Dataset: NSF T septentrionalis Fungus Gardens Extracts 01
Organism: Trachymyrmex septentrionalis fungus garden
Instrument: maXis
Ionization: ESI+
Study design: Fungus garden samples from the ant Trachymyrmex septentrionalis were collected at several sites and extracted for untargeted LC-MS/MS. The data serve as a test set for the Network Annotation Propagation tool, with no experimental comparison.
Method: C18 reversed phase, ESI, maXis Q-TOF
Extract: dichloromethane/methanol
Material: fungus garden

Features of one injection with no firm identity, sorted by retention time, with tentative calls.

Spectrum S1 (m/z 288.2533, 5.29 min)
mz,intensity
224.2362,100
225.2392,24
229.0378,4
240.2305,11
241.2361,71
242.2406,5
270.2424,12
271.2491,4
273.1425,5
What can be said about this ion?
Ion formula C16H34NO3+; adduct and structure open. This scan alone may not settle the call. Estimated probability 0.91.
Assigned peaks: 270.2424: C16H32NO2+ (H2O lost) | 224.2362: C15H30N+ (CH2O2 + H2O lost)

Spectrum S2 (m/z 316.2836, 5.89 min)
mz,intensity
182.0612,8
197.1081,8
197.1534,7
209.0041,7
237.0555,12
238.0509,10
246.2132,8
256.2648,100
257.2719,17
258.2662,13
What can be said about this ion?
Best ion formula, uncertain: C18H38NO3+.

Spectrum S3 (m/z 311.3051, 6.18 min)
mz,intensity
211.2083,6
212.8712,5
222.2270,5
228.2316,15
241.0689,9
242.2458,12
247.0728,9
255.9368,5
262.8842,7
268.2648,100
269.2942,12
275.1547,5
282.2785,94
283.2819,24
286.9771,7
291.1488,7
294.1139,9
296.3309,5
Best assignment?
Ion formula C19H39N2O+; adduct and structure open. This ion alone may not settle the call.

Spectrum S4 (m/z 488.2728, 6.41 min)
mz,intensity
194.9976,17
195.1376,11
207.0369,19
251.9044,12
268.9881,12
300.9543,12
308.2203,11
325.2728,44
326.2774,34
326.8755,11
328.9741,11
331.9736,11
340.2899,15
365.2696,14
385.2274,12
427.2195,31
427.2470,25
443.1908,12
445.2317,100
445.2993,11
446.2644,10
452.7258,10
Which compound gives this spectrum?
Likely the lipid LPE 17:1 (C22H44NO7P, [M+Na]+). Estimated probability 0.74.
Assigned peaks: 446.2644: C20H42NNaO6P+ (C2H2O lost) | 445.2317: C20H39NaO7P+ (C2H5N lost) | 325.2728: C20H37O3+ | 195.1376: C12H19O2+

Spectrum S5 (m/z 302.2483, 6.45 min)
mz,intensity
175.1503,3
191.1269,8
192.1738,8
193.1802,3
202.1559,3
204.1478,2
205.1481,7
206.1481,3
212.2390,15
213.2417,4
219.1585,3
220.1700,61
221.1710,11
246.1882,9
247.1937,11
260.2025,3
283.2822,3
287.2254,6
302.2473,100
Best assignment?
Ion C20H32NO+, likely [M+H]+ of C20H31NO; structure open. This scan alone may not settle the call. Estimated probability 0.74.
Assigned peaks: 302.2473: C20H32NO+ (precursor) | 247.1937: C16H25NO+• | 220.1700: C14H22NO+ (C6H10 lost) | 192.1738: C13H22N+

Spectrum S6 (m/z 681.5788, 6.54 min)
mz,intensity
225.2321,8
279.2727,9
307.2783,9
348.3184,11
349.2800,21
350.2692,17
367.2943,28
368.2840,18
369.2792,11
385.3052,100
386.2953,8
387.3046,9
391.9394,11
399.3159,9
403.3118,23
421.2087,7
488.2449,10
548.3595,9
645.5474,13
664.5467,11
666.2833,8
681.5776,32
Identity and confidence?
Ion C40H77N2O6+, likely [M+H]+ of C40H76N2O6; structure open. This scan alone may not settle the call. Estimated probability 0.81.
Assigned peaks: 681.5776: C40H77N2O6+ (precursor) | 385.3052: C21H41N2O4+ | 369.2792: C25H37O2+ | 367.2943: C21H39N2O3+ | 350.2692: C21H36NO3+ | 225.2321: C14H29N2+

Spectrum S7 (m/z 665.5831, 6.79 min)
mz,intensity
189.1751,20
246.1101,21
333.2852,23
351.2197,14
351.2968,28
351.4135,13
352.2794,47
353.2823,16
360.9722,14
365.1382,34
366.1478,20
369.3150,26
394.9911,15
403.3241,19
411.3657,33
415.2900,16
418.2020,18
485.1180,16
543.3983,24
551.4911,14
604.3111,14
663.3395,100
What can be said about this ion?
Best ion formula, uncertain: C40H77N2O5+. This scan alone may not settle the call. Much of the strong signal is not assigned to this ion.

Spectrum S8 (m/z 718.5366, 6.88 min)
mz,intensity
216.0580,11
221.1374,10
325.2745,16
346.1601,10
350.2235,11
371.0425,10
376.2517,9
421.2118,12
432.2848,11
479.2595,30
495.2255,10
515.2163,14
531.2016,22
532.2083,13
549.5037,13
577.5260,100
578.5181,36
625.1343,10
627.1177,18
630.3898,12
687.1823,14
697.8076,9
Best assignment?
Best ion formula, uncertain: C39H77NO8P+.

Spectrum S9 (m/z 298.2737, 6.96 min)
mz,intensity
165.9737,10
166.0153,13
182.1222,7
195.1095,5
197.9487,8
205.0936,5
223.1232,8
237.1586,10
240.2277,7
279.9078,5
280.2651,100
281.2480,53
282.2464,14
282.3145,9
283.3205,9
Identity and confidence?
Ion formula C18H36NO2+; adduct and structure open.

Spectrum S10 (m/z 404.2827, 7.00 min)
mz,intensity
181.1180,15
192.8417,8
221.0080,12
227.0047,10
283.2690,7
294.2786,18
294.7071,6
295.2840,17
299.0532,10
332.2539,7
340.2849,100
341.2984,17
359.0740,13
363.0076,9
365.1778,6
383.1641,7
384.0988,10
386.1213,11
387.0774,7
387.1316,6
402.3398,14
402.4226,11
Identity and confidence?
Best ion formula, uncertain: C21H42NO4S+.

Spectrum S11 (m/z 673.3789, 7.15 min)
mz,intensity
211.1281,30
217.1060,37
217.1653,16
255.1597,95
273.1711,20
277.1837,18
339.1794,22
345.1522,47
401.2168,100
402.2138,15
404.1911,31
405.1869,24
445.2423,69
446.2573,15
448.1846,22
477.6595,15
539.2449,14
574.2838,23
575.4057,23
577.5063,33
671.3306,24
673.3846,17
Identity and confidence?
Ion formula C34H57O13+; adduct and structure open. This ion alone may not settle the call.

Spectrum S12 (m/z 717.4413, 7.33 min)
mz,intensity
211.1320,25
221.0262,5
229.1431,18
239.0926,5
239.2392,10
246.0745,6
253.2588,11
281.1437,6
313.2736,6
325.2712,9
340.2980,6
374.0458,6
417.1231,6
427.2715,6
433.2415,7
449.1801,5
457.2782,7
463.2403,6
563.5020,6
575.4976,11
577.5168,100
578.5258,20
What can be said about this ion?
Best ion formula, uncertain: C37H65O13+. This scan alone may not settle the call. Much of the strong signal is not assigned to this ion.

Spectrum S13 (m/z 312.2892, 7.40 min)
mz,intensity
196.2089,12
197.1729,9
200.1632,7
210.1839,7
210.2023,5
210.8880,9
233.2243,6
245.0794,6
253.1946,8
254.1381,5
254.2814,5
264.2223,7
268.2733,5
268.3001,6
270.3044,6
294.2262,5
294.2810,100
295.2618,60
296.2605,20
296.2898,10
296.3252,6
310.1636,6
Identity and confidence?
Best ion formula, uncertain: C19H38NO2+. This scan alone may not settle the call.

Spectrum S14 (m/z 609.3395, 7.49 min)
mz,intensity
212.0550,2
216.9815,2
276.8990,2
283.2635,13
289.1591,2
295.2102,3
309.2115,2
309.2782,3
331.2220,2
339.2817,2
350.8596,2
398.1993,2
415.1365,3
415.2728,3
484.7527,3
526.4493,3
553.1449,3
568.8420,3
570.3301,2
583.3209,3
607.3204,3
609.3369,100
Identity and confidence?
Best ion formula, uncertain: C34H50NaO8+. This ion alone may not settle the call.

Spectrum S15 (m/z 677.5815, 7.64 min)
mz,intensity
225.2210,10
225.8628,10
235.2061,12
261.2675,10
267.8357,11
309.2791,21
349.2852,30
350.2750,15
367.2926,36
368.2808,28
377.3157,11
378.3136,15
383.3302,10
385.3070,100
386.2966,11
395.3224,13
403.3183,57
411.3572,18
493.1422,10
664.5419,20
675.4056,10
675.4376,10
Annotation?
Ion C41H77N2O5+, likely [M+H]+ of C41H76N2O5; structure open. This scan alone may not settle the call. Estimated probability 0.71.
Ranked candidates for C41H76N2O5 [M+H]+: 15% CCCCCC=CCC=CCCCCCCCCCC(=O)OC(CCCCCCCC)CCCCCCC(=O)NC(CCCN)C(=O)O | 85% not listed
Assigned peaks: 411.3572: C24H47N2O3+ | 385.3070: C21H41N2O4+ | 378.3136: C24H42O3+• | 377.3157: C23H41N2O2+ | 368.2808: C21H38NO4+ | 349.2852: C21H37N2O2+ | 309.2791: C20H37O2+ | 235.2061: C16H27O+ | 225.2210: C15H29O+

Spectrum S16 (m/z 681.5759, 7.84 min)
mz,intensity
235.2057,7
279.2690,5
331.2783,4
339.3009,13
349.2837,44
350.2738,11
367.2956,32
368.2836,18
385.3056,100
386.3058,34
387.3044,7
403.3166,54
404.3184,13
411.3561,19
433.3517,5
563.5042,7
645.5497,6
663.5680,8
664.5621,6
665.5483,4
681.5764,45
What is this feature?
[M+H]+ of C40H76N2O6; a weak lead is CCCCCCCCCCCCCC(CC(=O)NC(CCCN)C(=O)O)OC(=O)C(O)CCCCCCCCC1CC1CCCCCC or something close to it. Estimated probability 0.50.
Assigned peaks: 681.5764: C40H77N2O6+ (precursor) | 665.5483: C39H73N2O6+ (CH4 lost) | 663.5680: C40H75N2O5+ (H2O lost) | 563.5042: C36H67O4+ | 433.3517: C24H49O6+ | 411.3561: C24H47N2O3+ | 403.3166: C21H43N2O5+ | 385.3056: C21H41N2O4+ | 368.2836: C24H36N2O+• | 367.2956: C21H39N2O3+ | 349.2837: C21H37N2O2+ | 339.3009: C20H39N2O2+ | 279.2690: C19H35O+ | 235.2057: C16H27O+

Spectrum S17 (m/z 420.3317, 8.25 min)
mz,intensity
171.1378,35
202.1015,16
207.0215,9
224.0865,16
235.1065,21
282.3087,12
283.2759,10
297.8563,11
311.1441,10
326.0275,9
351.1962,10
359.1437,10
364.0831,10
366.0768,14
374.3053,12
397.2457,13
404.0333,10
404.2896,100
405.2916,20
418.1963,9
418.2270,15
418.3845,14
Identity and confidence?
Best ion formula, uncertain: C22H46NO6+. This scan alone may not settle the call. Much of the strong signal is not assigned to this ion.

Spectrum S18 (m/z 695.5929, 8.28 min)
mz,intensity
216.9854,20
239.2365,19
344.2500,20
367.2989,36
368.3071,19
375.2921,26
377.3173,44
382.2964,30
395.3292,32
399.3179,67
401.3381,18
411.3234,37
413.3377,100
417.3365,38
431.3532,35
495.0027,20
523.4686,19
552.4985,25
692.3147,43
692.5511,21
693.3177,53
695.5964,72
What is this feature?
Best ion formula, uncertain: C46H79O4+. This scan alone may not settle the call.

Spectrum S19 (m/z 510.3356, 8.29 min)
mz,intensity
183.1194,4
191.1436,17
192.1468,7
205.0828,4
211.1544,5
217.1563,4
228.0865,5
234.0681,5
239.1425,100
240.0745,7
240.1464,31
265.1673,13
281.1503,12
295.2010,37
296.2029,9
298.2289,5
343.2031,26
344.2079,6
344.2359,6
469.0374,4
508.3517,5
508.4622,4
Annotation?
Best ion formula, uncertain: C35H44NO2+. This scan alone may not settle the call.

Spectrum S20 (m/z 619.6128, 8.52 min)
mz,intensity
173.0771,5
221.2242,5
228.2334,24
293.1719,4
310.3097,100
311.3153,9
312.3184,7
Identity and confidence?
Best ion formula, uncertain: C40H79N2O2+. This ion alone may not settle the call. Estimated probability 0.62.
Assigned peaks: 310.3097: C20H40NO+

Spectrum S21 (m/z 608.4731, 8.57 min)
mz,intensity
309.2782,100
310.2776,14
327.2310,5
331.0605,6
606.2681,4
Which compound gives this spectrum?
Ion C32H66NO9+, likely [M+NH4]+ of C32H62O9; structure open. This scan alone may not settle the call. Estimated probability 0.92.
Ranked candidates for C32H62O9 [M+NH4]+: 17% CCCCCCCCC=CCCCCCCCC(=O)OCCOCCOCCOCCOCCOCCOCCO (in silico) | 83% not listed
Assigned peaks: 327.2310: C22H31O2+ | 309.2782: C20H37O2+

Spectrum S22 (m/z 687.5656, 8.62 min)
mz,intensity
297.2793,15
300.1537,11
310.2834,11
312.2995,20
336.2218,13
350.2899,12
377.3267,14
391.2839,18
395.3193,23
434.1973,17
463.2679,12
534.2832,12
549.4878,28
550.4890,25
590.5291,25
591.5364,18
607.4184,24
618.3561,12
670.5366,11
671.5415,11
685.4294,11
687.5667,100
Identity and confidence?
Best ion formula, uncertain: C40H76N2NaO5+. This ion alone may not settle the call.
